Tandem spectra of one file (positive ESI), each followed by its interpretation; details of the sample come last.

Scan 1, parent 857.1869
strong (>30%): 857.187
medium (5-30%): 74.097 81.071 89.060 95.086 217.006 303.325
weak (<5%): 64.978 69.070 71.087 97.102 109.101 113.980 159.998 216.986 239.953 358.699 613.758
Low-mass fragments fit 109.101 C8H13+, 97.102 C7H13+, 69.070 C5H9+. It comes off at 11.3 min.

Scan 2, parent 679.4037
strong (>30%): 661.392 [C35H58NaO10+ loss of H2O] 679.407 [precursor]
medium (5-30%): 74.097 216.884 216.911 447.273 [C24H40NaO6+] 465.283 [C24H42NaO7+] 487.306 567.369 585.380 [C35H53O7+ loss of H7NaO4] 662.396 677.486
weak (<5%): 57.071 [C4H9+] 64.978 81.071 [C6H9+] 89.061 [C4H9O2+] 90.977 95.086 [C7H11+] 129.988 151.075 [C9H11O2+] 160.001 235.764 303.319 429.264 448.278 466.288 469.291 488.008 525.293 559.386 [C30H55O9+] 568.369 603.390 [C35H55O8+ loss of H5NaO3] 643.387 663.395
Tentatively Monensin B, COC(C(C)C(=O)O)C(C)C1OC2(CCC(C)(C3CCC(C)(C4OC(C5OC(O)(CO)C(C)CC5C)CC4C)O3)O2)CC(O)C1C or a related isomer (C35H60O11, [M+Na]+). Class: Fatty Acyls. It comes off at 11.4 min.
Candidates for C35H60O11 [M+Na]+, with the chance of each: 36% Monensin B, COC(C(C)C(=O)O)C(C)C1OC2(CCC(C)(C3CCC(C)(C4OC(C5OC(O)(CO)C(C)CC5C)CC4C)O3)O2)CC(O)C1C | 64% none of these

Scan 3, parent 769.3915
strong (>30%): 74.097 [C4H12N+] 95.086 [C7H11+] 107.086 [C8H11+] 123.081 [C8H11O+] 151.075 [C9H11O2+] 179.107 [C11H15O2+] 273.063 [C14H11NO5+•]
medium (5-30%): 57.071 [C4H9+] 67.055 [C5H7+] 81.070 [C6H9+] 93.070 [C7H9+] 95.050 [C6H7O+] 97.065 [C6H9O+] 105.070 [C8H9+] 109.065 [C7H9O+] 109.102 [C8H13+] 111.081 [C7H11O+] 119.085 [C9H11+] 121.065 [C8H9O+] 121.102 [C9H13+] 125.096 [C8H13O+] 133.101 [C10H13+] 135.080 [C9H11O+] 137.096 [C9H13O+] 145.101 [C11H13+] 147.117 [C11H15+] 153.091 [C9H13O2+] 161.096 [C11H13O+] 163.112 [C11H15O+] 173.096 [C12H13O+] 175.112 [C12H15O+] 191.107 [C12H15O2+] 272.055 [C14H10NO5+] 274.070 394.128 [C22H20NO6+] 395.134 [C19H23O9+]
Tentatively CCCNCc1c2c(O)c3c(O)c(C)c4c(c3c1O)C(=O)C(C)(OC=CC(OC)C(C)C(OC(C)=O)C(C)C(O)C(C)C(O)C(C)C=CC=C(C)C(=O)N2)O4 or a related isomer (C41H56N2O12, [M+H]+). It comes off at 11.4 min.
Candidates for C41H56N2O12 [M+H]+, with the chance of each: 29% CCN(CC)C(=O)COc1cc2c(O)c3c(O)c(C)c4c(c13)C(=O)C(C)(OC=CC(OC)C(C)C(O)C(C)C(O)C(C)C(O)C(C)C=CC=C(C)C(=O)N2)O4 | 7% CCCNCc1c2c(O)c3c(O)c(C)c4c(c3c1O)C(=O)C(C)(OC=CC(OC)C(C)C(OC(C)=O)C(C)C(O)C(C)C(O)C(C)C=CC=C(C)C(=O)N2)O4 | 64% none of these

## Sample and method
Instrument: Q Exactive HF
Preparation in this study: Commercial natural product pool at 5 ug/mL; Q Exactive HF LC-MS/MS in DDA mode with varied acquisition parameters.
Material: commercial natural products pool
Dose: 5 ug/mL
Method: DDA, isolation window setting 4
Data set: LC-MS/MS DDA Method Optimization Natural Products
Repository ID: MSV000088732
